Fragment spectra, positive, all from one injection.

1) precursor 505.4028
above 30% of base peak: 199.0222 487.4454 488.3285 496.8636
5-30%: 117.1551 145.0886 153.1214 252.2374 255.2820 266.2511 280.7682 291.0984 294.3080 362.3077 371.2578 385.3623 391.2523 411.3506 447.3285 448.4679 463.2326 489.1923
Tentative composition C30H53N2O4+. This scan alone may not settle the call. Much of the strong signal is not assigned to this ion. RT 15.4 min.

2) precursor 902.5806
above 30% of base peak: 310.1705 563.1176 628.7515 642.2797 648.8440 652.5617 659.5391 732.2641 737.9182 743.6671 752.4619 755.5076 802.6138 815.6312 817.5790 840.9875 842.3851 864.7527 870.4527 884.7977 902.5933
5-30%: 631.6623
Tentative composition C47H85NO13P+. This scan alone may not settle the call. Much of the strong signal is not assigned to this ion. RT 15.4 min.

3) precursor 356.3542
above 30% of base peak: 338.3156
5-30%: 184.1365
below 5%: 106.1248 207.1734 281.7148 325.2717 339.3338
Tentative composition C22H46NO2+. RT 15.4 min.

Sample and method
Source: Homo sapiens
MS platform: LTQ Orbitrap Velos
Time: 48 h
Treatment: viral protein orf7a plasmid
Strain: HEK293T
Material: cells
Study: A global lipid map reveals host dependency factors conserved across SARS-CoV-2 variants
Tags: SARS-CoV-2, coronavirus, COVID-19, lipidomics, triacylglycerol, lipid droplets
